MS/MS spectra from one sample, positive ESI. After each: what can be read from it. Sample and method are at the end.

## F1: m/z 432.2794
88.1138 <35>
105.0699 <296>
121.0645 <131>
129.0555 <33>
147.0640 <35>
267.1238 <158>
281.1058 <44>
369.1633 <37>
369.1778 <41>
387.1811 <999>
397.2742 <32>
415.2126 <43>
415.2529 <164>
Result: Best ion formula, uncertain: C18H42NO10+. This scan alone may not settle the call. Retention time: 0.5 min.

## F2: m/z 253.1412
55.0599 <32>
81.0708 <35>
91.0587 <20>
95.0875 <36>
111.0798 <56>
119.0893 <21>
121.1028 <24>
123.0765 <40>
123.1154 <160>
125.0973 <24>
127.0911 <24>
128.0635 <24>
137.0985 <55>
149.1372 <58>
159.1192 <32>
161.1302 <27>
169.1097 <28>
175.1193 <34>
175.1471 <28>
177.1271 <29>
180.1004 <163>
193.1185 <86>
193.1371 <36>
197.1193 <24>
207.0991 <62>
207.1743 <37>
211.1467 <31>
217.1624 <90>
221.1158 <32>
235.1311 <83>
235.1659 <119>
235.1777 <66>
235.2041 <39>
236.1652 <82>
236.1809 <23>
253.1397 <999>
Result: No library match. No formula scored well. Mass differences fit H2O to 235.1311, C2H6O to 207.0991, C2H4O2 to 193.1185. Retention time: 0.5 min.

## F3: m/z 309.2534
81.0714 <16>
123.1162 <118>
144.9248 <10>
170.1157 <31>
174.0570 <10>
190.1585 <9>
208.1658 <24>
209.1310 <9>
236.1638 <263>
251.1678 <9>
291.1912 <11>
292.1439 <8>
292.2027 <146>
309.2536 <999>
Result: Ion C18H33N2O2+, likely [M+H]+ of C18H32N2O2; structure open. This scan alone may not settle the call. Retention time: 0.4 min.

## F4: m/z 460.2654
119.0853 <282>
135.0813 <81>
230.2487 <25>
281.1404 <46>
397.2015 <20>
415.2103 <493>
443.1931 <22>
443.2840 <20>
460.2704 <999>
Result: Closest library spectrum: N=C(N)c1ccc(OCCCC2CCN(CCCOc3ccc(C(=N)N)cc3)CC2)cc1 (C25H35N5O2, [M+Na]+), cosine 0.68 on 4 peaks; too weak to name it. No formula scored well. Fragments with one fitting formula: 119.0853 C9H11+. Retention time: 0.7 min.

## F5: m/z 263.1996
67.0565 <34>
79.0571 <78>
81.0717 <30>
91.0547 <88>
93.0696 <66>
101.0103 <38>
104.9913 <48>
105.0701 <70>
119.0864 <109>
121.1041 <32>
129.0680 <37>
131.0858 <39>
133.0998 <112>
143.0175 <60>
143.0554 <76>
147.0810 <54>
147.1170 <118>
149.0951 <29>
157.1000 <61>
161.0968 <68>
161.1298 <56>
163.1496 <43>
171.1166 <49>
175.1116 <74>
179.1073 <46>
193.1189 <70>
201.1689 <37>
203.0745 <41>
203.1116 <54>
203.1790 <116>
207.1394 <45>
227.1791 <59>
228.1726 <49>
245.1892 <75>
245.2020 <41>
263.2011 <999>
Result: The ion is C17H27O2+. Retention time: 0.5 min.

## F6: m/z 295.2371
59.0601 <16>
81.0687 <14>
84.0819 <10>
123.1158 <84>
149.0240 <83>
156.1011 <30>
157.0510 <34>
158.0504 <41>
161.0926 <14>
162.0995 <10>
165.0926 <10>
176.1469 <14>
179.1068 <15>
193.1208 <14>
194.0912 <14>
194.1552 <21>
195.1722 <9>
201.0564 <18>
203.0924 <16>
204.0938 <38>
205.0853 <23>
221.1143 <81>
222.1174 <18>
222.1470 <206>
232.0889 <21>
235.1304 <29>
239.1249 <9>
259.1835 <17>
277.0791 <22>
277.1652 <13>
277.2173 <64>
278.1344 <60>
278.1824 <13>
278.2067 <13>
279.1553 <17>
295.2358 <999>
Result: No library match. No formula scored well. Fragments with one fitting formula: 123.1158 C9H15+, 59.0601 C2H7N2+. Retention time: 0.5 min.

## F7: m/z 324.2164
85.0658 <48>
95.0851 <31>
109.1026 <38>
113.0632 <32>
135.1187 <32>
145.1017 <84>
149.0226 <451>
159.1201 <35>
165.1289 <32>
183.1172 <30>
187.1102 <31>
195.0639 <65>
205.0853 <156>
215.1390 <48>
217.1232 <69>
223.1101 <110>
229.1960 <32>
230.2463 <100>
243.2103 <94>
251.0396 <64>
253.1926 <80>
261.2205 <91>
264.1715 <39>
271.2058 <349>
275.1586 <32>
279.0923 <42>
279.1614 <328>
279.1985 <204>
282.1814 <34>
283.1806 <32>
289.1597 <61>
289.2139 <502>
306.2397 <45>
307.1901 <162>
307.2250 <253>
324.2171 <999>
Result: Main product ions: 307.1901 C18H27O4+, 195.0639 C10H11O4+, 149.0226 C8H5O3+, 145.1017 C11H13+. Ion C18H30NO4+, likely [M+NH4]+ of C18H26O4; structure open. Retention time: 0.9 min.

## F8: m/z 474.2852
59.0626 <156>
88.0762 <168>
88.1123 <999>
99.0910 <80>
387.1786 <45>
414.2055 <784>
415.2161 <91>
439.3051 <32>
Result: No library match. Candidate ion formulas, none certain: C27H40NO6+ (61% of fragment height). Fragments with one fitting formula: 99.0910 C5H11N2+, 88.1123 C5H14N+, 88.0762 C4H10NO+. Retention time: 0.5 min.

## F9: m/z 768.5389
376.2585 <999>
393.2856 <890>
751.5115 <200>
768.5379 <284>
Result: Tentatively CC(C)(C)C(=O)Nc1cc(NC(=O)C(C)(C)C)cc(NC(=O)C(C)(C)C)c1 (C21H33N3O3, [2M+NH4]+). This ion alone may not settle the call. Retention time: 0.7 min.

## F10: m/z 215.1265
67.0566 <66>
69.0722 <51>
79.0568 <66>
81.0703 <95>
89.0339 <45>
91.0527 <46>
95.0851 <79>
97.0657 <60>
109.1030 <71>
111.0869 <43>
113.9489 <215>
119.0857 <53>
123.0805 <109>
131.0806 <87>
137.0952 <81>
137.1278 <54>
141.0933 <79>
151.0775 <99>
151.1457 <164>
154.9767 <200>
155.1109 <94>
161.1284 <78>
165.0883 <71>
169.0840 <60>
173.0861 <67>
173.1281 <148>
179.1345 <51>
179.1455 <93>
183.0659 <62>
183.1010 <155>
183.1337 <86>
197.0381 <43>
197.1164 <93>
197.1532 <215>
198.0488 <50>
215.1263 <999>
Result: Best ion formula, uncertain: C11H19O4+. This scan alone may not settle the call. Retention time: 0.5 min.

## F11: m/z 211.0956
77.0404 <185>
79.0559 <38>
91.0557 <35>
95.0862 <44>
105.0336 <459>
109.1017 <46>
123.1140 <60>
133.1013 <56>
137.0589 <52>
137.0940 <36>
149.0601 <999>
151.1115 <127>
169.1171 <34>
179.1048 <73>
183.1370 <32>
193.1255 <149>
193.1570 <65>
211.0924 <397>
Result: Ion C11H15O4+, likely [M+H]+ of C11H14O4; structure open. This scan alone may not settle the call. Retention time: 0.5 min.
Structure candidates for C11H14O4 [M+H]+, most likely first: 0.33 2-(2-Hydroxyethoxy)ethyl benzoate, O=C(OCCOCCO)c1ccccc1; 0.19 2-(methoxymethoxy)ethyl benzoate, COCOCCOC(=O)c1ccccc1; 0.48 other

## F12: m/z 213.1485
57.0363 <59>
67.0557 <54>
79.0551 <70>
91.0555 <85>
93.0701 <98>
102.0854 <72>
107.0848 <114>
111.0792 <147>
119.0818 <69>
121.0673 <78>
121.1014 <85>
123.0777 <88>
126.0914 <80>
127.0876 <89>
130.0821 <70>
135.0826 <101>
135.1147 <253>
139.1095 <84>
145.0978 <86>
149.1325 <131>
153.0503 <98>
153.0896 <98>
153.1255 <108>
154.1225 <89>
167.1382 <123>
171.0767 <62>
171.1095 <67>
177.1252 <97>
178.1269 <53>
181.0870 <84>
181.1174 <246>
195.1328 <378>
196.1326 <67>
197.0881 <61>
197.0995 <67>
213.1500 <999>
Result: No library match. No formula scored well. Mass differences fit CH2O2 + H2O to 149.1325. Fragments with one fitting formula: 149.1325 C11H17+, 121.1014 C9H13+, 107.0848 C8H11+, 93.0701 C7H9+. Retention time: 0.5 min.

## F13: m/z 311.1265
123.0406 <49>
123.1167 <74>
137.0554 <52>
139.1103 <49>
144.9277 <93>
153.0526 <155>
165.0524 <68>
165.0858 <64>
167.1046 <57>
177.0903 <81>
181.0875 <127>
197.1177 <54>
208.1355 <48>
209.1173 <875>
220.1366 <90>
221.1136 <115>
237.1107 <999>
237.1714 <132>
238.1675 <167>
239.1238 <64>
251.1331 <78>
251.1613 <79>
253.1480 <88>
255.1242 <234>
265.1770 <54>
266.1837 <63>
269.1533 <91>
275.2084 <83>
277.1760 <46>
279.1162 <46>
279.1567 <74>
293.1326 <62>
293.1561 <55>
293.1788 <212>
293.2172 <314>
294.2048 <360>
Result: Best ion formula, uncertain: C19H19O4+. This spectrum alone may not be enough to confirm it. Retention time: 0.4 min.

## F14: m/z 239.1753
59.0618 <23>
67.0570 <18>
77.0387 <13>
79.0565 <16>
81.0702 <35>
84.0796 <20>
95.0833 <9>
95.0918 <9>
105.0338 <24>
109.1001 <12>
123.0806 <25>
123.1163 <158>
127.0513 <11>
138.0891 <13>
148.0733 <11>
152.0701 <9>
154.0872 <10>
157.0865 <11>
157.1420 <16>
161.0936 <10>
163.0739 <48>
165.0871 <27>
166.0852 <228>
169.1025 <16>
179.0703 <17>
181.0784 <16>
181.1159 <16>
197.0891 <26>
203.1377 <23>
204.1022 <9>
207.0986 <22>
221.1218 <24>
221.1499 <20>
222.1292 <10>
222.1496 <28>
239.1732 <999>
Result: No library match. Candidate ion formulas, none certain: C13H23N2O2+ (43% of fragment height). If right, neutral C13H22N2O2, [M+H]+. Assuming C13H23N2O2+: assigned ions: 222.1496 C13H20NO2+, 166.0852 C9H12NO2+, 123.1163 C9H15+, 123.0806 C8H11O+, 105.0338 C7H5O+, 81.0702 C6H9+. Retention time: 0.4 min.

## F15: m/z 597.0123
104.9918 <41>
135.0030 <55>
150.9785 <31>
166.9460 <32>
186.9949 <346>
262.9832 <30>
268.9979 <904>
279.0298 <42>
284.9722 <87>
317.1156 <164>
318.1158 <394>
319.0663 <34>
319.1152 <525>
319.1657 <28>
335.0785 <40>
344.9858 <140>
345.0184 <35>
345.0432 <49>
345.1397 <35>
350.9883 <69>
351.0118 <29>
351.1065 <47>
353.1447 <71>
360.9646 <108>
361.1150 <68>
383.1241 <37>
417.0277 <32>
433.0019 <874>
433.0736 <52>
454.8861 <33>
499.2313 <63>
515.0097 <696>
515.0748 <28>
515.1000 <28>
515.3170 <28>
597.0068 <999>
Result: Probably not a sample metabolite as such: salt cluster ion, C14H21O14Na8+. Retention time: 0.4 min.

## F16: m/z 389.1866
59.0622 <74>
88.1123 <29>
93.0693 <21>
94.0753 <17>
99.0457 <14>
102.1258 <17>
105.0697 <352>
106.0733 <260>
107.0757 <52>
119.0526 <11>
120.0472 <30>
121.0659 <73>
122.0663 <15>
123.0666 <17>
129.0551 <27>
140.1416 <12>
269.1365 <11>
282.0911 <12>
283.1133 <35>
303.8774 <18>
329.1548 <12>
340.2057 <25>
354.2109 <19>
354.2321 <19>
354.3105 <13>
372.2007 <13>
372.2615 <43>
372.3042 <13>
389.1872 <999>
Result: Best ion formula, uncertain: C22H27O6+. The selected precursor is its M+2 isotope peak. Retention time: 0.6 min.

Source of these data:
Source: Mus musculus
Study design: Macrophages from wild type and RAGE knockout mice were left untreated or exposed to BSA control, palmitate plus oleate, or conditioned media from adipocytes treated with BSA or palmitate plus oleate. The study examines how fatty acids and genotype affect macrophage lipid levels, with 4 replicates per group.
Sample: method: QTOF positive mode; treatment: adipocyte conditioned medium, BSA; material: macrophages; genotype: wild type
Study: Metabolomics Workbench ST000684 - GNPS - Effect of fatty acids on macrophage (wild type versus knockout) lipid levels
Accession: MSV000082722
